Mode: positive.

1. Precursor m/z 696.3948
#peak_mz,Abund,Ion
70.0649,25.3,C4H8N+
86.0963,23.9,C5H12N+
183.1492,19.5,
200.1391,29.0,C9H18N3O2+
211.1437,65.5,C11H19N2O2+
215.1387,26.3,C10H19N2O3+
228.1344,11.3,C10H18N3O3+
229.1545,39.2,C11H21N2O3+
245.1136,100.0,
261.0070,63.8,
324.2284,27.4,C17H30N3O3+
326.2068,23.7,C16H28N3O4+
439.2911,26.1,
696.3908,30.3,C32H54N7O10+ (precursor)
Which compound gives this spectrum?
C32H54N7O10+; most likely C32H53N7O10 as [M+H]+. No structure assigned. Estimated probability 0.79. Eluted at 433 s.

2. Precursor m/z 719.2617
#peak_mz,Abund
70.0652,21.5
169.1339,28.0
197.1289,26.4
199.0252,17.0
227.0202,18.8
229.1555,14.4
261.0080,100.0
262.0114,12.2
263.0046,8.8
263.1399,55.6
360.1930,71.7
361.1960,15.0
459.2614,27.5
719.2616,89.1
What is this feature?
Fragments with one fitting formula: 169.1339 C9H17N2O+, 70.0652 C4H8N+. Commonly read as 70.0652 (proline immonium), though other structures fit. No confident formula. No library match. Eluted at 428 s.

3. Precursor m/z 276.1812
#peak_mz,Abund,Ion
71.0492,10.4,C4H7O+
86.0599,8.9,C4H8NO+ (loss of C9H18O4)
102.0554,5.6,C4H8NO2+ (loss of C9H18O3)
104.0705,14.9,C4H10NO2+ (loss of C9H16O3)
112.0389,23.6,C5H6NO2+ (loss of C8H20O3)
115.0386,8.1,C5H7O3+ (loss of C8H19NO2)
127.1118,18.3,C8H15O+ (loss of C5H11NO4)
130.0498,46.0,C5H8NO3+ (loss of C8H18O2)
132.0653,15.2,C5H10NO3+ (loss of C8H16O2)
148.0603,22.9,C5H10NO4+ (loss of C8H16O)
150.0758,100.0,C5H12NO4+ (loss of C8H14O)
151.0790,6.4,
274.1651,23.3,
276.1799,17.6,C13H26NO5+ (precursor)
What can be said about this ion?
Tentative composition C13H26NO5+. Estimated probability 0.82. Eluted at 424 s.

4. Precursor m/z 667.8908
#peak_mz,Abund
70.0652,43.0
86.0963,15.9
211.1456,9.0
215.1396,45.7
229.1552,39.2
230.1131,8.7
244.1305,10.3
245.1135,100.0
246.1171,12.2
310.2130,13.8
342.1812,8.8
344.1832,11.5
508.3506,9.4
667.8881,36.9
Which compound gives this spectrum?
Fragments with one fitting formula: 86.0963 C5H12N+, 70.0652 C4H8N+. Commonly read as 86.0963 (leucine or isoleucine immonium), 70.0652 (proline immonium), though other structures fit. No confident formula. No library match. Eluted at 432 s.

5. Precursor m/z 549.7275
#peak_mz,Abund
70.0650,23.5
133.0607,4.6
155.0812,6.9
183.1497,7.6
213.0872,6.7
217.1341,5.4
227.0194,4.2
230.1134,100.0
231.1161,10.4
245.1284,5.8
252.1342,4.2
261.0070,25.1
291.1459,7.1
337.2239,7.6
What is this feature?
Fragments with one fitting formula: 155.0812 C7H11N2O2+, 70.0650 C4H8N+. Commonly read as 70.0650 (proline immonium), though other structures fit. No confident formula. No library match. Eluted at 433 s.

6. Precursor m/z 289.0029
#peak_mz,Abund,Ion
110.0715,8.9,
123.0258,8.3,C7H7S+ (loss of C4H6O3S2)
171.0300,10.3,C8H11S2+ (loss of C3H2O3S)
173.1411,6.7,
184.0013,10.0,
199.0240,23.0,C9H11OS2+ (loss of C2H2O2S)
211.9962,35.8,C9H8O2S2+•
213.0016,12.7,
227.0190,13.8,C10H11O2S2+ (loss of CH2OS)
230.9612,11.7,
245.9844,16.9,C9H10O2S3+•
261.0072,100.0,C10H13O2S3+ (loss of CO)
262.0100,12.4,
263.0041,8.4,
Best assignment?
C11H13O3S3+; most likely C11H12O3S3 as [M+H]+. No structure assigned. Estimated probability 0.84. Eluted at 421 s.
Structure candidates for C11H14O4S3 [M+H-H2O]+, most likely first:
  CSc1c(O)c(SC)c(SC)c(O)c1CC(=O)O 0.11
  not listed 0.89

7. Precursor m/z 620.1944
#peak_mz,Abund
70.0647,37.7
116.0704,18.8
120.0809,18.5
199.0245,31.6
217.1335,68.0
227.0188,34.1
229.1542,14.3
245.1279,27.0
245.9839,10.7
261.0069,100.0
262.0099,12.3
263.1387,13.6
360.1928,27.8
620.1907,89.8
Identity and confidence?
Fragments with one fitting formula: 120.0809 C8H10N+, 116.0704 C5H10NO2+, 70.0647 C4H8N+. Commonly read as 120.0809 (phenylalanine immonium), 70.0647 (proline immonium), though other structures fit. No confident formula. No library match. Eluted at 424 s.

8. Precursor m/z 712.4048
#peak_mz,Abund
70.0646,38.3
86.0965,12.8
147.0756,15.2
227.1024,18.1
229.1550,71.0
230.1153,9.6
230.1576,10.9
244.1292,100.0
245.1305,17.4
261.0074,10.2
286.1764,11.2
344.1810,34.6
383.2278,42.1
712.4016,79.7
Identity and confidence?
Fragments with one fitting formula: 86.0965 C5H12N+, 70.0646 C4H8N+. Commonly read as 70.0646 (proline immonium), though other structures fit. No confident formula. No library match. Eluted at 433 s.

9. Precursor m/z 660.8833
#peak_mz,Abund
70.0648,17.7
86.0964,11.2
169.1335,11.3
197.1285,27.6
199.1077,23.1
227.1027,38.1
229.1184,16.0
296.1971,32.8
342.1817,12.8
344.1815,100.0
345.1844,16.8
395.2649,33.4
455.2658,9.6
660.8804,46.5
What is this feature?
Fragments with one fitting formula: 169.1335 C9H17N2O+, 86.0964 C5H12N+, 70.0648 C4H8N+. Commonly read as 70.0648 (proline immonium), though other structures fit. No confident formula. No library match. Eluted at 425 s.

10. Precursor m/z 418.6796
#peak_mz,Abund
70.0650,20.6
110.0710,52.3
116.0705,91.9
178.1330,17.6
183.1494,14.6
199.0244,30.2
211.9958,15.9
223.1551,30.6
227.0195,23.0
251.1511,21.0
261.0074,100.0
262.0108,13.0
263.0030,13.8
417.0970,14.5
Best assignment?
Fragments with one fitting formula: 116.0705 C5H10NO2+, 110.0710 C5H8N3+, 70.0650 C4H8N+. Commonly read as 110.0710 (histidine immonium), 70.0650 (proline immonium), though other structures fit. No confident formula. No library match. Eluted at 421 s.

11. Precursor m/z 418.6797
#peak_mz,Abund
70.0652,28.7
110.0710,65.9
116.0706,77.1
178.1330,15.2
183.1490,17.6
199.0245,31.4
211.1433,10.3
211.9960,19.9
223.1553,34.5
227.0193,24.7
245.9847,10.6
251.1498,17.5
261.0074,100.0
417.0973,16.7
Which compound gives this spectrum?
Fragments with one fitting formula: 116.0706 C5H10NO2+, 110.0710 C5H8N3+, 70.0652 C4H8N+. Commonly read as 110.0710 (histidine immonium), 70.0652 (proline immonium), though other structures fit. No confident formula. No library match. Eluted at 420 s.

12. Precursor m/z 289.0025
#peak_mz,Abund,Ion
110.0708,10.8,
123.0263,6.7,C7H7S+ (loss of C4H6O3S2)
124.0342,8.0,
171.0303,12.7,C8H11S2+ (loss of C3H2O3S)
184.0011,10.5,C8H8OS2+•
199.0243,28.5,C9H11OS2+ (loss of C2H2O2S)
211.9951,35.3,C9H8O2S2+•
213.0020,12.7,
227.0203,16.2,C10H11O2S2+ (loss of CH2OS)
230.9605,15.1,C8H7O2S3+ (loss of C3H6O)
245.9854,20.2,
261.0070,100.0,C10H13O2S3+ (loss of CO)
262.0103,18.5,
263.0028,9.5,
What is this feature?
C11H13O3S3+; most likely C11H12O3S3 as [M+H]+. No structure assigned. Estimated probability 0.84. Eluted at 433 s.
Structure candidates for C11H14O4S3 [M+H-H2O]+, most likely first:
  CSc1c(O)c(SC)c(SC)c(O)c1CC(=O)O 0.11
  not listed 0.89

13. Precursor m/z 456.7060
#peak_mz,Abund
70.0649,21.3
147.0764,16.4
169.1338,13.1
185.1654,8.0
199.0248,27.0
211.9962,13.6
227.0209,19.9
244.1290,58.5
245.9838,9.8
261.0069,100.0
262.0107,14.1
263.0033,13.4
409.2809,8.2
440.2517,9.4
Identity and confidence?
Fragments with one fitting formula: 169.1338 C9H17N2O+, 147.0764 C5H11N2O3+, 70.0649 C4H8N+. Commonly read as 70.0649 (proline immonium), though other structures fit. No confident formula. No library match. Eluted at 420 s.

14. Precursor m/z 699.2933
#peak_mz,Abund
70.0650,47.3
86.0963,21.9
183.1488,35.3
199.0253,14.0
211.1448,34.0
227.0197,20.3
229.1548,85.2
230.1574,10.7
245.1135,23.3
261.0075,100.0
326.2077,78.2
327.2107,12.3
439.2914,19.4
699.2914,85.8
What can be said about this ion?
Fragments with one fitting formula: 86.0963 C5H12N+, 70.0650 C4H8N+. Commonly read as 86.0963 (leucine or isoleucine immonium), 70.0650 (proline immonium), though other structures fit. No confident formula. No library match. Eluted at 430 s.

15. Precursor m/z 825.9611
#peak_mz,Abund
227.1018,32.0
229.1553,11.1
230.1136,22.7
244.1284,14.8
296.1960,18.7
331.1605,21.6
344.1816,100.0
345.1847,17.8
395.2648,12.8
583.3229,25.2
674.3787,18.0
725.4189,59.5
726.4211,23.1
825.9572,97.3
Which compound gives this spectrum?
No confident formula. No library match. Eluted at 426 s.

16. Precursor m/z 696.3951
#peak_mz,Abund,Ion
70.0652,46.4,C4H8N+
86.0962,21.4,C5H12N+
183.1487,15.6,
200.1403,24.9,
211.1439,28.9,C11H19N2O2+
215.1392,41.5,C10H19N2O3+
228.1334,13.3,C10H18N3O3+
229.1551,62.3,C11H21N2O3+
245.1134,100.0,
246.1167,13.6,
261.0070,35.4,
326.2087,34.2,C17H24N7+
439.2914,15.3,C22H39N4O5+
696.3929,35.2,C32H54N7O10+ (precursor)
Which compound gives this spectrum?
C32H54N7O10+; most likely C32H53N7O10 as [M+H]+. No structure assigned. Estimated probability 0.80. Eluted at 432 s.

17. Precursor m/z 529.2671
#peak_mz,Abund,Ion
70.0653,19.2,C4H8N+
116.0708,5.3,C5H10NO2+
127.0866,8.7,C6H11N2O+
130.0650,10.5,C9H8N+
155.0824,5.7,
183.1502,4.8,
227.1181,100.0,C14H15N2O+
228.1209,12.9,
229.1548,33.3,C11H21N2O3+
255.1131,79.9,C15H15N2O2+
256.1173,11.7,
283.1080,53.4,C16H15N2O3+
284.1112,9.8,
380.1615,21.2,
What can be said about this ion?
Tentative composition C27H37N4O7+. This ion alone may not settle the call. Estimated probability 0.79. Eluted at 430 s.

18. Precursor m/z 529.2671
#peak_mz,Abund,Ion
70.0649,12.2,C4H8N+
127.0872,3.6,
130.0655,14.0,C9H8N+
227.1182,100.0,C14H15N2O+
228.1217,13.9,
229.1552,29.5,C11H21N2O3+
255.1136,86.0,C15H15N2O2+
256.1162,14.4,
283.1085,56.2,
284.1111,10.5,
380.1609,22.0,C21H22N3O4+ (loss of C6H15NO3)
381.1631,4.6,
511.2548,6.5,C27H35N4O6+ (loss of H2O)
What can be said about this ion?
Tentative composition C27H37N4O7+. This ion alone may not settle the call. Estimated probability 0.85. Eluted at 427 s.

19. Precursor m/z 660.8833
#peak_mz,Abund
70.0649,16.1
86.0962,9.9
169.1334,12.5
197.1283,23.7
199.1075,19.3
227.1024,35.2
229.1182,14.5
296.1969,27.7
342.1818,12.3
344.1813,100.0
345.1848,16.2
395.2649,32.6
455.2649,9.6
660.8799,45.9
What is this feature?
Fragments with one fitting formula: 169.1334 C9H17N2O+, 86.0962 C5H12N+, 70.0649 C4H8N+. Commonly read as 70.0649 (proline immonium), though other structures fit. No confident formula. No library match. Eluted at 424 s.

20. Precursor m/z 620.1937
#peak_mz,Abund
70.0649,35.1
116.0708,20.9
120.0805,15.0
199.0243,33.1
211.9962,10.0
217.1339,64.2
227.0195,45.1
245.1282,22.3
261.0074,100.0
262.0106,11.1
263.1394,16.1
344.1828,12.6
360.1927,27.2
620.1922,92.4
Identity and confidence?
Fragments with one fitting formula: 120.0805 C8H10N+, 116.0708 C5H10NO2+, 70.0649 C4H8N+. Commonly read as 120.0805 (phenylalanine immonium), 70.0649 (proline immonium), though other structures fit. No confident formula. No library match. Eluted at 427 s.

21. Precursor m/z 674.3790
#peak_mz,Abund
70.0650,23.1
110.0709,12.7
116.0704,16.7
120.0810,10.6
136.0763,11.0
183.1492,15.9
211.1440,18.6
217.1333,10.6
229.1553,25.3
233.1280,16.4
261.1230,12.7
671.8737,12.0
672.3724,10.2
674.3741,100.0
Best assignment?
Fragments with one fitting formula: 120.0810 C8H10N+, 116.0704 C5H10NO2+, 110.0709 C5H8N3+, 70.0650 C4H8N+. Commonly read as 120.0810 (phenylalanine immonium), 110.0709 (histidine immonium), 70.0650 (proline immonium), though other structures fit. No confident formula. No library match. Eluted at 425 s.

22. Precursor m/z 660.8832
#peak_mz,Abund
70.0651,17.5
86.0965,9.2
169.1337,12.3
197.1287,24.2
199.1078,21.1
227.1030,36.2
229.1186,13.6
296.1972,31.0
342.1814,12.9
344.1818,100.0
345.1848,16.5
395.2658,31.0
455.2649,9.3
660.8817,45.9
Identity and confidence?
Fragments with one fitting formula: 169.1337 C9H17N2O+, 86.0965 C5H12N+, 70.0651 C4H8N+. Commonly read as 70.0651 (proline immonium), though other structures fit. No confident formula. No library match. Eluted at 422 s.

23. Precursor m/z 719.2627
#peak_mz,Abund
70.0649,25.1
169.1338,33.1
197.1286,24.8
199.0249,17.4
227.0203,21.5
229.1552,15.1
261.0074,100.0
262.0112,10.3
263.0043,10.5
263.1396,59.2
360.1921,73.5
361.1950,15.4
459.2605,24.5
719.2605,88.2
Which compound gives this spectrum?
Fragments with one fitting formula: 169.1338 C9H17N2O+, 70.0649 C4H8N+. Commonly read as 70.0649 (proline immonium), though other structures fit. No confident formula. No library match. Eluted at 427 s.

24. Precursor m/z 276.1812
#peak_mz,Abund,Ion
71.0489,8.6,C4H7O+
86.0602,9.9,C4H8NO+ (loss of C9H18O4)
87.0446,3.8,
104.0708,14.8,C4H10NO2+ (loss of C9H16O3)
112.0396,14.8,C5H6NO2+ (loss of C8H20O3)
115.0388,5.8,C5H7O3+ (loss of C8H19NO2)
127.1119,15.0,C8H15O+ (loss of C5H11NO4)
130.0501,23.6,C5H8NO3+ (loss of C8H18O2)
132.0655,12.6,C5H10NO3+ (loss of C8H16O2)
148.0603,12.5,C5H10NO4+ (loss of C8H16O)
150.0762,100.0,C5H12NO4+ (loss of C8H14O)
151.0792,6.5,
274.1649,11.1,
276.1809,16.3,C13H26NO5+ (precursor)
Which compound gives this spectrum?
Tentative composition C13H26NO5+. Estimated probability 0.82. Eluted at 427 s.

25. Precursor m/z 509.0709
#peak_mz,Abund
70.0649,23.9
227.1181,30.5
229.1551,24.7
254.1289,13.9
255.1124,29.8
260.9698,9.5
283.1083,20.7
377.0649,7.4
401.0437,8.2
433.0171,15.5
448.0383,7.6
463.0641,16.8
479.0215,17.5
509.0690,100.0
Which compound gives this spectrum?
Losses from the precursor: CH2O2 to 463.0641. Fragments with one fitting formula: 70.0649 C4H8N+. Commonly read as 70.0649 (proline immonium), though other structures fit. No confident formula. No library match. Eluted at 422 s.

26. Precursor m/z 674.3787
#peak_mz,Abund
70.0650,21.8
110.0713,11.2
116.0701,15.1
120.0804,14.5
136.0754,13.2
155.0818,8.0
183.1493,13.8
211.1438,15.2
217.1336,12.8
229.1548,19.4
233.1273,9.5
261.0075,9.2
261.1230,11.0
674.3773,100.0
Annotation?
Fragments with one fitting formula: 155.0818 C7H11N2O2+, 136.0754 C8H10NO+, 120.0804 C8H10N+, 116.0701 C5H10NO2+, 110.0713 C5H8N3+, 70.0650 C4H8N+. Commonly read as 136.0754 (tyrosine immonium), 120.0804 (phenylalanine immonium), 110.0713 (histidine immonium), though other structures fit. No confident formula. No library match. Eluted at 422 s.

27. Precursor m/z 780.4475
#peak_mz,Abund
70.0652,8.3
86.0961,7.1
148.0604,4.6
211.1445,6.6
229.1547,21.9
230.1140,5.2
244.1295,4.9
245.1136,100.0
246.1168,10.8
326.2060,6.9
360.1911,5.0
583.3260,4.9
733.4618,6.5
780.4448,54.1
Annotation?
Fragments with one fitting formula: 86.0961 C5H12N+, 70.0652 C4H8N+. No confident formula. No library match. Eluted at 431 s.

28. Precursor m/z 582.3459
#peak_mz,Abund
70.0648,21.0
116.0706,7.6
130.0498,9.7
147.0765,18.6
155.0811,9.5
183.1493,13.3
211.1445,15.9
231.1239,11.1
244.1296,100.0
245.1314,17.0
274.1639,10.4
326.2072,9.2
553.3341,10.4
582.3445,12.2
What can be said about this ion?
Fragments with one fitting formula: 155.0811 C7H11N2O2+, 147.0765 C5H11N2O3+, 130.0498 C5H8NO3+, 116.0706 C5H10NO2+, 70.0648 C4H8N+. Commonly read as 70.0648 (proline immonium), though other structures fit. No confident formula. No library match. Eluted at 423 s.

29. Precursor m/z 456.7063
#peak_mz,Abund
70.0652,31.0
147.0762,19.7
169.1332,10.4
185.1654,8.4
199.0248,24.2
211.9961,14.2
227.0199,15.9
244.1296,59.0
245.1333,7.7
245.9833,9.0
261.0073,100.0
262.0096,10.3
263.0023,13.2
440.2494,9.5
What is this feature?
Fragments with one fitting formula: 169.1332 C9H17N2O+, 147.0762 C5H11N2O3+, 70.0652 C4H8N+. Commonly read as 70.0652 (proline immonium), though other structures fit. No confident formula. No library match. Eluted at 421 s.

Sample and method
Sample origin: Burkholderia
MS platform: impact
Extract: solid-phase extraction
Strain: Burkholderia cenocepacia K56-2
Medium: LB
Genotype: hmgA variant
Data set: Burkholderia trimethoprim LB
Keywords: Burkholderia, Trimethoprim
